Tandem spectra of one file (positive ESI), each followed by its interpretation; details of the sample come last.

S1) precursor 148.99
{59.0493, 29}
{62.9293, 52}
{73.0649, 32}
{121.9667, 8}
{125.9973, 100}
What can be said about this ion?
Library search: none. Formula: undetermined. Eluted at 2.7 min.

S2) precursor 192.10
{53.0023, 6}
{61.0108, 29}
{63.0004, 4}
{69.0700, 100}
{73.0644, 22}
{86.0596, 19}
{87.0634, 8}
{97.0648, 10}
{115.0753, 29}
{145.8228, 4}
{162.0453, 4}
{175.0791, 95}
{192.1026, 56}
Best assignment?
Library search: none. Formula: undetermined. Fragments with one fitting formula: 115.0753 C6H11O2+, 97.0648 C6H9O+, 86.0596 C4H8NO+, 73.0644 C4H9O+, 69.0700 C5H9+. Eluted at 8.7 min.

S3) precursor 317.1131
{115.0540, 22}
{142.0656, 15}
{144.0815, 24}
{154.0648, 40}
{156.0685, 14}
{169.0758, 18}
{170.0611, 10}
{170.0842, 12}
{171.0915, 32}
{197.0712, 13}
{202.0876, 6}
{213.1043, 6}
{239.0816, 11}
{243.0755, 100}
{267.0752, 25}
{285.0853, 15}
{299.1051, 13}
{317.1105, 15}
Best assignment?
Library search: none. Formula: undetermined. Fragments with one fitting formula: 171.0915 C11H11N2+, 142.0656 C10H8N+, 115.0540 C9H7+. Eluted at 3.9 min.

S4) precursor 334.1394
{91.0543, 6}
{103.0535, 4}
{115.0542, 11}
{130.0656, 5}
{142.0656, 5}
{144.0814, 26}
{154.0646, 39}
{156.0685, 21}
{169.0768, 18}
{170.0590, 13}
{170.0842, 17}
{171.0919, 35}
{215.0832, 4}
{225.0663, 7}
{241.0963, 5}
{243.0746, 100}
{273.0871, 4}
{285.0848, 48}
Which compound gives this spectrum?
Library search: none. Formula: undetermined. Fragments with one fitting formula: 171.0919 C11H11N2+, 142.0656 C10H8N+, 130.0656 C9H8N+, 115.0542 C9H7+, 91.0543 C7H7+. Eluted at 3.9 min.

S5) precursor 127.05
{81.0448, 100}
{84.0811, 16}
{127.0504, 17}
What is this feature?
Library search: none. Formula: undetermined. Fragments with one fitting formula: 81.0448 C4H5N2+. Eluted at 10.3 min.

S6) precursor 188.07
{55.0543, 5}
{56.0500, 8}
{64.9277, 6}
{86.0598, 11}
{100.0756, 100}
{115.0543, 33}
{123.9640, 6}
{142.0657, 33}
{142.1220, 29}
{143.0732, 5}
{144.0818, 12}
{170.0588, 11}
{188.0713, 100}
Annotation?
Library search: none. Formula: undetermined. Fragments with one fitting formula: 115.0543 C9H7+, 100.0756 C5H10NO+, 56.0500 C3H6N+. Eluted at 4.6 min.

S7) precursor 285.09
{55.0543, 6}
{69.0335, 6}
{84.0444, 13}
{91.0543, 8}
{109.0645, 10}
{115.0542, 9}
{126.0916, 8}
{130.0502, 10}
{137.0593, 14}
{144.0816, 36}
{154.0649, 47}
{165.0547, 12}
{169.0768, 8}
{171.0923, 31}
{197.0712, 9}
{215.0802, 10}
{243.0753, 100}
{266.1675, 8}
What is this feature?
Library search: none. Formula: undetermined. Fragments with one fitting formula: 130.0502 C5H8NO3+, 126.0916 C7H12NO+, 115.0542 C9H7+, 109.0645 C7H9O+, 91.0543 C7H7+, 84.0444 C4H6NO+, 69.0335 C4H5O+, 55.0543 C4H7+. Eluted at 3.9 min.

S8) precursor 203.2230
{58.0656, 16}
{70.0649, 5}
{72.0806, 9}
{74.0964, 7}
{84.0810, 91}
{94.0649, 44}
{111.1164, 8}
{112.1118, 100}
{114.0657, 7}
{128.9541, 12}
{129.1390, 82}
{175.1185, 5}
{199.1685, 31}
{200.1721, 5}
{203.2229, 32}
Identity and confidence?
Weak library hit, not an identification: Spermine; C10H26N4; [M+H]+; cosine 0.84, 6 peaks. Formula: undetermined. Fragments with one fitting formula: 129.1390 C7H17N2+, 74.0964 C4H12N+, 72.0806 C4H10N+, 58.0656 C3H8N+. Eluted at 19.4 min.

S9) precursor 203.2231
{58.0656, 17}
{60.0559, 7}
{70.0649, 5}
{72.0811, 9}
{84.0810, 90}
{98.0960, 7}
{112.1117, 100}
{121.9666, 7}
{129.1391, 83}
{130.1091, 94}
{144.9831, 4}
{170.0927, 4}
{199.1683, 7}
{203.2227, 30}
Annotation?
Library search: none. Formula: undetermined. Fragments with one fitting formula: 129.1391 C7H17N2+, 72.0811 C4H10N+, 58.0656 C3H8N+. Eluted at 11.5 min.

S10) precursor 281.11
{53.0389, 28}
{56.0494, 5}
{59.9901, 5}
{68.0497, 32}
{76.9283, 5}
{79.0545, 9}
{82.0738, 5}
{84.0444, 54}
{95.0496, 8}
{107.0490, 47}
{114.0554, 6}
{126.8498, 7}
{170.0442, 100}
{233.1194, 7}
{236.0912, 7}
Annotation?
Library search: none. Formula: undetermined. Fragments with one fitting formula: 114.0554 C5H8NO2+, 107.0490 C7H7O+, 95.0496 C6H7O+, 84.0444 C4H6NO+, 79.0545 C6H7+, 68.0497 C4H6N+, 53.0389 C4H5+. Often a marker: 84.0444 (glutamate or glutamine fragment); isomers are possible. Eluted at 6.3 min.

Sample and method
Source: Homo sapiens
MS platform: Q Exactive
Sample: extract: chloroform/methanol/water (1:3:1); clinical group: resistant hypertension patients; smoking: ExSmoker; material: urine; method: pHILIC, Q Exactive, positive mode MS/MS
Data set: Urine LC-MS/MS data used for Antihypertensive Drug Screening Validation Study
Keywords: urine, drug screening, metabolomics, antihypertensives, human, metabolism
